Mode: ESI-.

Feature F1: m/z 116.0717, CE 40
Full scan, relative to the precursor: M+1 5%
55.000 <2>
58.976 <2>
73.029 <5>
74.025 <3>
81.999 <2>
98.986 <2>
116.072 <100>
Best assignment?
Precursor loses C3H6 to 74.025. The ion is C5H10NO2-. Elutes at 13.8 min.

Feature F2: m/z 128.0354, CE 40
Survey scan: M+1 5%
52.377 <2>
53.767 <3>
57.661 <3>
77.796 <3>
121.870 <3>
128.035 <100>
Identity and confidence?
The ion is C5H6NO3-. A better scan would help confirm this. Elutes at 13.8 min.

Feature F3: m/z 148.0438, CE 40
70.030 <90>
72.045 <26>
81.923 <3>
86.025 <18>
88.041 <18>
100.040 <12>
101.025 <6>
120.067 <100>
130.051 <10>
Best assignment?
The ion is C5H10NO2S-. (p = 0.94) The spectrum may be mixed. Elutes at 13.9 min.

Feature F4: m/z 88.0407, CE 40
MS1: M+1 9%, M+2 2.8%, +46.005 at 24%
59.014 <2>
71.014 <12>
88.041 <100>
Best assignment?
Precursor loses NH3 to 71.014. [M-H]- of C3H7NO2; a weak lead is Alanine, CC(N)C(=O)O or something close to it. Likely class: Carboxylic acids and derivatives. (p = 0.53). Elutes at 13.9 min.
Possible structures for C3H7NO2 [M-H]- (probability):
- Alanine, CC(N)C(=O)O 0.41
- beta-Alanine, NCCC(=O)O 0.06
- other 0.53

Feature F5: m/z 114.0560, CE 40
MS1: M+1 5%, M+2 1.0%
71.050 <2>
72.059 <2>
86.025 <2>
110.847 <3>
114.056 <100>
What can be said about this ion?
Precursor loses C2H4 to 86.025, HNCO to 71.050. Likely formula C5H9NO2 ([M-H]-, ion C5H8NO2-). (p = 0.84). Elutes at 13.9 min.

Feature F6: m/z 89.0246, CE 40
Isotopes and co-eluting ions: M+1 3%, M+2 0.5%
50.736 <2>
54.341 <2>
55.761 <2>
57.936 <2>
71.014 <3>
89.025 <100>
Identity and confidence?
Precursor loses H2O to 71.014. The ion is C3H5O3-. May be an in-source fragment. Elutes at 14.0 min.

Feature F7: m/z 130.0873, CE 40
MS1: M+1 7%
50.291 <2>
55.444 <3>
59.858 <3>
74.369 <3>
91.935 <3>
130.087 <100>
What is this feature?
The ion is C6H12NO2-. A better scan would help confirm this. Elutes at 14.0 min.

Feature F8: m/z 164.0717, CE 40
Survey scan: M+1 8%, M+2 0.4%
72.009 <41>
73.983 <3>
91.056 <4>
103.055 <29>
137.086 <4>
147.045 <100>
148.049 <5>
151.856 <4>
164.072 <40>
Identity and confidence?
Precursor loses NH3 to 147.045. [M-H]- of C9H11NO2, probably Phenylalanine, NC(Cc1ccccc1)C(=O)O. Likely class: Carboxylic acids and derivatives. (p = 0.74). Elutes at 14.0 min.
Possible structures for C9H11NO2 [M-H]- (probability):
- Phenylalanine, NC(Cc1ccccc1)C(=O)O 0.74
- other 0.26

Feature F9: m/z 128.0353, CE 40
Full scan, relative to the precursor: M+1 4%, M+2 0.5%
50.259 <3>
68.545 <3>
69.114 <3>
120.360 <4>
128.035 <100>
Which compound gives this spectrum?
The ion is C5H6NO3-. A better scan would help confirm this. Elutes at 14.0 min.

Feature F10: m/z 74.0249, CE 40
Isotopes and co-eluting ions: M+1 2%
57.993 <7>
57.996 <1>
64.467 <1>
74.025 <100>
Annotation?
The ion is C2H4NO2-. (p = 0.95). Elutes at 14.1 min.

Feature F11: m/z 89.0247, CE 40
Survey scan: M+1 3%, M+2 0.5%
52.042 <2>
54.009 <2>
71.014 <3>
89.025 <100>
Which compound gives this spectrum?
Precursor loses H2O to 71.014. The ion is C3H5O3-. May be an in-source fragment. Elutes at 14.2 min.

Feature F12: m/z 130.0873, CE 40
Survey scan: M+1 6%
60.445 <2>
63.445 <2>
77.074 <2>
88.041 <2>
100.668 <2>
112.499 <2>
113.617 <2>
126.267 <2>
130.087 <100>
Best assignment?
Precursor loses C3H6 to 88.041. The ion is C6H12NO2-. A better scan would help confirm this. Elutes at 14.2 min.

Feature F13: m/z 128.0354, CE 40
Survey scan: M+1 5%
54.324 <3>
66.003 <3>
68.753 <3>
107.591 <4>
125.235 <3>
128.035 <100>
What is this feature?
The ion is C5H6NO3-. A better scan would help confirm this. Elutes at 14.2 min.

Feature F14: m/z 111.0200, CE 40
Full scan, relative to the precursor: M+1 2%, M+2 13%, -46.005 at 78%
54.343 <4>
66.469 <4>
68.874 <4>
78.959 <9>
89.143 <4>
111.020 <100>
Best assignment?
The ion is C4H3N2O2-. A better scan would help confirm this. Elutes at 14.3 min.

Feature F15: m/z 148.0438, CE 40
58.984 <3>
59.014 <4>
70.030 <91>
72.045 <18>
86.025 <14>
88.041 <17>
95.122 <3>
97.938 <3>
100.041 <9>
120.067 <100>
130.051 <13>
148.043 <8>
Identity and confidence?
The ion is C5H10NO2S-. Likely class: Carboxylic acids and derivatives. (p = 0.94) The spectrum may be mixed. Elutes at 14.3 min.

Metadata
Species: Mus musculus
Mass spectrometer: Thermo Q Exactive Orbitrap
Study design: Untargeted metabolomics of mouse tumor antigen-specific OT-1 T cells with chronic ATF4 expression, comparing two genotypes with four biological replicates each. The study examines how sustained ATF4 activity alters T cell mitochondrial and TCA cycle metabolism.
Extract: 80% methanol
Material: T cells
Sample: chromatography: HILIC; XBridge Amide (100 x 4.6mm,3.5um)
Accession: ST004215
